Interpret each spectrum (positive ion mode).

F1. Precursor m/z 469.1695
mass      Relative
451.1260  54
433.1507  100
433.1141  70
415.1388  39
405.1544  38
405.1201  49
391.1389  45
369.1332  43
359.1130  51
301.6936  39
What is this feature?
C22H29O11+; most likely C22H28O11 as [M+H]+. No structure assigned. It comes off at 257 s.
Fragment ions: 359.1130: C19H19O7+ (loss of C3H10O4); 369.1332: C21H21O6+ (loss of CH8O5); 391.1389: C20H23O8+ (loss of C2H6O3); 405.1544: C21H25O8+ (loss of CH2O2 + H2O); 415.1388: C22H23O8+ (loss of 3 H2O); 433.1507: C22H25O9+ (loss of 2 H2O)

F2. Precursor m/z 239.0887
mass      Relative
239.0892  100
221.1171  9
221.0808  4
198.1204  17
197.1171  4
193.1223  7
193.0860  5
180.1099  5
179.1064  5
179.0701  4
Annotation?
Composition C10H16NaO5+; not identified further. This ion alone may not settle the call. It comes off at 261 s.

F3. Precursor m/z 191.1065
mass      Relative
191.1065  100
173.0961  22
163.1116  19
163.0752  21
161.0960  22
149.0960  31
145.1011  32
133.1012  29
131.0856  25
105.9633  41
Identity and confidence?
Composition C12H15O2+; not identified further. It comes off at 261 s.
Fragment ions: 131.0856: C10H11+ (loss of C2H4O2); 133.1012: C10H13+ (loss of C2H2O2); 145.1011: C11H13+ (loss of CH2O2); 149.0960: C10H13O+ (loss of C2H2O); 161.0960: C11H13O+ (loss of CH2O); 163.0752: C10H11O2+ (loss of C2H4); 163.1116: C11H15O+ (loss of CO); 173.0961: C12H13O+ (loss of H2O); 191.1065: precursor

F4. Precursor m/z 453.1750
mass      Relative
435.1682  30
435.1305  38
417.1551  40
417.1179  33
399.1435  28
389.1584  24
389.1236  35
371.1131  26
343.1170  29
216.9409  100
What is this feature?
C22H29O10+; most likely C22H28O10 as [M+H]+. No structure assigned. It comes off at 263 s.

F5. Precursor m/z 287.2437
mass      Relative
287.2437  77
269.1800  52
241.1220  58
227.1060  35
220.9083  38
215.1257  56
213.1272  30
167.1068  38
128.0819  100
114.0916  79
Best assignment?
Small ions: 128.0819 C5H10N3O+, 114.0916 C6H12NO+. It comes off at 263 s.

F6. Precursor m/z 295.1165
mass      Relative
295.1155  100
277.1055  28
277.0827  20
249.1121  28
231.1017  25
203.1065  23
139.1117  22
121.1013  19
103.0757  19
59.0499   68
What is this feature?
Precursor loses H2O to 277.1055, CH2O2 to 249.1121, CH2O2 + H2O to 231.1017. Small ions: 139.1117 C9H15O+, 121.1013 C9H13+, 103.0757 C5H11O2+. It comes off at 268 s.

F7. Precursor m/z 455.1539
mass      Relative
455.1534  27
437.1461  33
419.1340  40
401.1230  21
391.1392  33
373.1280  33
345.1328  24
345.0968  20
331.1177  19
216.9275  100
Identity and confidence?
C21H27O11+; most likely C21H26O11 as [M+H]+. No structure assigned. It comes off at 269 s.
Fragment ions: 331.1177: C18H19O6+ (loss of C3H8O5); 345.0968: C18H17O7+ (loss of C3H10O4); 345.1328: C19H21O6+ (loss of C2H6O5); 373.1280: C20H21O7+ (loss of CH6O4); 391.1392: C20H23O8+ (loss of CH2O2 + H2O); 401.1230: C21H21O8+ (loss of 3 H2O); 419.1340: C21H23O9+ (loss of 2 H2O); 437.1461: C21H25O10+ (loss of H2O); 455.1534: precursor

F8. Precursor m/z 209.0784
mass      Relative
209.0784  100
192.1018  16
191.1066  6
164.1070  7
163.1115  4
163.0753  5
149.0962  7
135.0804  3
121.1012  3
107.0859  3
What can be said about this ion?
Composition C9H14NaO4+; not identified further. This ion alone may not settle the call. It comes off at 270 s.

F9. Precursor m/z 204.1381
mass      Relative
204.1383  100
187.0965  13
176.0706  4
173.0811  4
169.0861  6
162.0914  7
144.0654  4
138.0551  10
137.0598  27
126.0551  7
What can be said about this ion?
Ion formula probably C13H18NO+. The call may need more than this one scan. It comes off at 275 s.

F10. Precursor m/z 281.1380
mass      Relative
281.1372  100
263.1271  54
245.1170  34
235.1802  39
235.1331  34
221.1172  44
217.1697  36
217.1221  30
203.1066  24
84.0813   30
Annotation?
Precursor loses H2O to 263.1271, 2 H2O to 245.1170, CH2O2 to 235.1331, C2H4O2 to 221.1172. Small ions: 84.0813 C5H10N+. Possible markers: 84.0813 (lysine or pipecolate immonium). It comes off at 278 s.

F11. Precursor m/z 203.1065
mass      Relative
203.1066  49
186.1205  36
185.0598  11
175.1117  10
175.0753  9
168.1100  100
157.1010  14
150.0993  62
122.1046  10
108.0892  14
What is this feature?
Ion formula probably C13H15O2+. Some main peaks are unassigned, so the spectrum may be mixed. It comes off at 279 s.

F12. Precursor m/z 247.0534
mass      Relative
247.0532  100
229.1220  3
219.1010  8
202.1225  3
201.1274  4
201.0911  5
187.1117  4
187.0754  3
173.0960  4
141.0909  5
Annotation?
Unknown. It comes off at 280 s.

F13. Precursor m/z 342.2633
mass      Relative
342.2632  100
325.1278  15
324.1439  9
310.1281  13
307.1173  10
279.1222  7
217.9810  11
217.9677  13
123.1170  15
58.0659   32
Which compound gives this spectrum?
Ion formula probably C19H36NO4+. It comes off at 290 s.

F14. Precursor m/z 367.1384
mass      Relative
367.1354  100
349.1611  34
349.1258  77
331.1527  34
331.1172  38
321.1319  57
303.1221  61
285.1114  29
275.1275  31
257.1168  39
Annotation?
Precursor loses 2 H2O to 331.1172, CH2O2 + H2O to 303.1221. It comes off at 294 s.

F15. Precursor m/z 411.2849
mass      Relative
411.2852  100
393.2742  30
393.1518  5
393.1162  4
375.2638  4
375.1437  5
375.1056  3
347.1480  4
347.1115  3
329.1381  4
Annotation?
Candidate ion formulas, none certain: C22H39N2O5+ 0.89. If right, neutral C22H38N2O5, [M+H]+. If C22H39N2O5+: fragments: 393.2742 C22H37N2O4+, 375.2638 C22H35N2O3+. Precursor loses H2O to 393.2742, 2 H2O to 375.2638. It comes off at 296 s.

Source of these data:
Organism listed for the study: Synechococcus and Environmental
Mass spectrometer: Q-Exactive HF
Preparation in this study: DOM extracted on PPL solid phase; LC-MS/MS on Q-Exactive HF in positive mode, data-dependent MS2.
Method: Q-Exactive HF, positive mode, MS2
Title: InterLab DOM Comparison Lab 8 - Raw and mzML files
